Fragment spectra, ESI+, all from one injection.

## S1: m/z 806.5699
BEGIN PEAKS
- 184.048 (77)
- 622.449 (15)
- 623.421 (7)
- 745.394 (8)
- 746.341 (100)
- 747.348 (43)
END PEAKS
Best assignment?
Tentative composition C46H81NO8P+. A better scan would help confirm this. Much of the strong signal is not assigned to this ion. RT = 799 s

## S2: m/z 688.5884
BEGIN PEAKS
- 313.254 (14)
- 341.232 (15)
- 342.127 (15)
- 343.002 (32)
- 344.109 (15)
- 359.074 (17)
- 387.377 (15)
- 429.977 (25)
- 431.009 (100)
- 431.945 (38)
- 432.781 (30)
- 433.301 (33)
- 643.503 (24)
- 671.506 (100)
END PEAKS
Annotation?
Tentative composition C43H78NO5+. Much of the strong signal is not assigned to this ion. RT = 986 s

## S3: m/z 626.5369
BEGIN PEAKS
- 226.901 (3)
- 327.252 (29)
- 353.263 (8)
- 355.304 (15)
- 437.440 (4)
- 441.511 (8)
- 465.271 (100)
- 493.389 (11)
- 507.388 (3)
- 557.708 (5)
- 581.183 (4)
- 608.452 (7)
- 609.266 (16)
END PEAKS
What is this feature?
Tentative composition C37H72NO6+. Much of the strong signal is not assigned to this ion. RT = 363 s

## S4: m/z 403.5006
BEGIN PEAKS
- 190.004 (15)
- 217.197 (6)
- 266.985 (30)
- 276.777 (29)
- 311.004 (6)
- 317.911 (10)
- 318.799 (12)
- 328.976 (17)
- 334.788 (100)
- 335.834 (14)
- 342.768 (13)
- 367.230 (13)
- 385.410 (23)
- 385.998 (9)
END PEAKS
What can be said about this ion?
Reads as inorganic or metal-containing ion. RT = 497 s

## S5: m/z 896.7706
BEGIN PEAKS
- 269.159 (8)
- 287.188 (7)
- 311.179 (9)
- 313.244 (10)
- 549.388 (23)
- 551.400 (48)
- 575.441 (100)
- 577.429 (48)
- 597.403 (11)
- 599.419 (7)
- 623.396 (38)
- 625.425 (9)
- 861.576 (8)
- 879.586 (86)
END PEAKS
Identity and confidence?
Tentative composition C57H102NO6+. Much of the strong signal is not assigned to this ion. RT = 1434 s

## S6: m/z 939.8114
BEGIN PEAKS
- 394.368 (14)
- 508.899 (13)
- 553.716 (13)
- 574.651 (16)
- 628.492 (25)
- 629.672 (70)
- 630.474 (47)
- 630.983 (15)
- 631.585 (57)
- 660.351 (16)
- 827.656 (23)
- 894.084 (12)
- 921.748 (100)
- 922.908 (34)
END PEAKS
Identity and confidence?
Tentative composition C59H107N2O6+. This ion alone may not settle the call. RT = 1442 s

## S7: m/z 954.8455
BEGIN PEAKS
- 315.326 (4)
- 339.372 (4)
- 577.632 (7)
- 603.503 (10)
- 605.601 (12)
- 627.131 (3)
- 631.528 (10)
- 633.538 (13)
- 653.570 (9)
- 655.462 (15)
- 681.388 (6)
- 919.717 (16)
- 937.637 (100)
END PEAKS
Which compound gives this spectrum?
Tentative composition C61H112NO6+. A better scan would help confirm this. Much of the strong signal is not assigned to this ion. RT = 1595 s

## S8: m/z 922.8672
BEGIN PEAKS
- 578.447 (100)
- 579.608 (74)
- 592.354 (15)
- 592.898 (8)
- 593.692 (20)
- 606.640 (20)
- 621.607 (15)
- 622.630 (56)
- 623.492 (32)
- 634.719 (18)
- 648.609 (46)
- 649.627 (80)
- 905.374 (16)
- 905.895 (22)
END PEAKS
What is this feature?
Tentative composition C58H114NO6+. What was isolated is the M+2 isotope of that ion. RT = 1748 s

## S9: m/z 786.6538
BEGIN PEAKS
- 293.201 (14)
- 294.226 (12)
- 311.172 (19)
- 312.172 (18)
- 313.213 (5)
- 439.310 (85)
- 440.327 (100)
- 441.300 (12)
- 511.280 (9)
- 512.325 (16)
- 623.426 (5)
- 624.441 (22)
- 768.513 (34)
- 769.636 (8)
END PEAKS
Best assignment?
Tentative composition C47H89NNaO6+. This ion alone may not settle the call. RT = 1199 s.
Peaks: 294.226 C14H32NO5+ | 313.213 C19H30NaO2+ | 439.310 C25H43O6+ | 769.636 C47H86NaO6+ (loss of NH3)

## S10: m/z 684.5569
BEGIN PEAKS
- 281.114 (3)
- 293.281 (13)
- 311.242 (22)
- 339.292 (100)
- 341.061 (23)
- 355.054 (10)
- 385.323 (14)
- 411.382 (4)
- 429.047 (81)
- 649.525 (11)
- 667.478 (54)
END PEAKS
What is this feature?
Tentative composition C43H74NO5+. Much of the strong signal is not assigned to this ion. RT = 960 s

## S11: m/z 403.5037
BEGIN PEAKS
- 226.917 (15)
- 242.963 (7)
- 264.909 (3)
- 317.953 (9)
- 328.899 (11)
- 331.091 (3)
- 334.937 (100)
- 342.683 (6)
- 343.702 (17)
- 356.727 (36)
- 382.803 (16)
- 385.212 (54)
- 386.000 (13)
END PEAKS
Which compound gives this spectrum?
Reads as inorganic or metal-containing ion. RT = 1979 s

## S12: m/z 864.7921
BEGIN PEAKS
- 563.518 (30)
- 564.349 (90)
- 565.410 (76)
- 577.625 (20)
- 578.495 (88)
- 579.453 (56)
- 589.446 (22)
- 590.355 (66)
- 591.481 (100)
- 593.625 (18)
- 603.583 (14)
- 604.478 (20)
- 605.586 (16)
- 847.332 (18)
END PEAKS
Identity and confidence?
Tentative composition C54H104NO6+. What was isolated is the M+2 isotope of that ion. RT = 1540 s

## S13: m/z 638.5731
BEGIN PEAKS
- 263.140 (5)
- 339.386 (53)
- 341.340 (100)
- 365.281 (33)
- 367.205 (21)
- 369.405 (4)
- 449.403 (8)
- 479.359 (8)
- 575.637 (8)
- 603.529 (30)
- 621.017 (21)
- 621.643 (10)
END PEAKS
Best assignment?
Tentative composition C39H76NO5+. RT = 82 s.
Peaks: 341.340 C22H45O2+ | 449.403 C29H53O3+

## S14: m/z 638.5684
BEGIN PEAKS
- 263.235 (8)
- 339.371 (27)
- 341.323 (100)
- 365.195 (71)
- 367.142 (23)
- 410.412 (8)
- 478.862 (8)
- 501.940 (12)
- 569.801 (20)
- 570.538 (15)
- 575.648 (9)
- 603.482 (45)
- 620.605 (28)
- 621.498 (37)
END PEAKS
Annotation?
Tentative composition C39H76NO5+. A better scan would help confirm this. Much of the strong signal is not assigned to this ion. RT = 559 s

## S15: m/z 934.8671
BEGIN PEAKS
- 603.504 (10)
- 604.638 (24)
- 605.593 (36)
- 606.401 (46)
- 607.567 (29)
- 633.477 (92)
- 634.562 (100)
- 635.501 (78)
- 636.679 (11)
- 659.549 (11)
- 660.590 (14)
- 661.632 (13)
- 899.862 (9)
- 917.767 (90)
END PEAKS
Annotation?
Tentative composition C59H114NO6+. What was isolated is the M+2 isotope of that ion. RT = 1646 s

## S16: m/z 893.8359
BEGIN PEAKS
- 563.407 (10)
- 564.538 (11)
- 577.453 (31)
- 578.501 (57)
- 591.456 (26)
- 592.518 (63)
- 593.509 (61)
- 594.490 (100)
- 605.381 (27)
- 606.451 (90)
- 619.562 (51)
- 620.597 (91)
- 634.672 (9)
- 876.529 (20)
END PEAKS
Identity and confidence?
Composition C56H110NO6+; not identified further. What was isolated is the M+1 isotope of that ion. RT = 1670 s

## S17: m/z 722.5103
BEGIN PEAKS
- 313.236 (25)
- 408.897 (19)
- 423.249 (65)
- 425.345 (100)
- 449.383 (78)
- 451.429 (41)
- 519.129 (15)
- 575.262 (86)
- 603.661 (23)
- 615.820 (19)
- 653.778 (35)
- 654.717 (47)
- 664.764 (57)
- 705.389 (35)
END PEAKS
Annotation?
Tentative composition C43H73KNO5+. This ion alone may not settle the call. Much of the strong signal is not assigned to this ion. RT = 956 s

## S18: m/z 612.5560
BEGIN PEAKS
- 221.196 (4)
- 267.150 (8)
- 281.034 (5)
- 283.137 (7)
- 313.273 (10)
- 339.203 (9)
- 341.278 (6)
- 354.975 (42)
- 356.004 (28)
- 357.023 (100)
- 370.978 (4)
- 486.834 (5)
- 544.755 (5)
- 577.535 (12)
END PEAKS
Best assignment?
Tentative composition C37H74NO5+. Much of the strong signal is not assigned to this ion. RT = 670 s

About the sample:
Species: Mus musculus
Acquired on: LTQ-FT Thermo Scientific
Preparation in this study: Lipid droplets isolated from mouse liver, lipids extracted, diluted 1:50 for TG and 1:3 for phospholipids; reverse-phase C18 UHPLC (Hypersil GOLD) with positive ESI on LTQ-FT Ultra.
Method: TG positive mode LC-MS, LTQ ion trap
Material: hepatocyte lipid droplets
Treatment: fed high-fat diet
Genotype: wild type
Project: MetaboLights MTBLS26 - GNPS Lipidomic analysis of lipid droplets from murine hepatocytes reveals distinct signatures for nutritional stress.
Tags: murine
Repository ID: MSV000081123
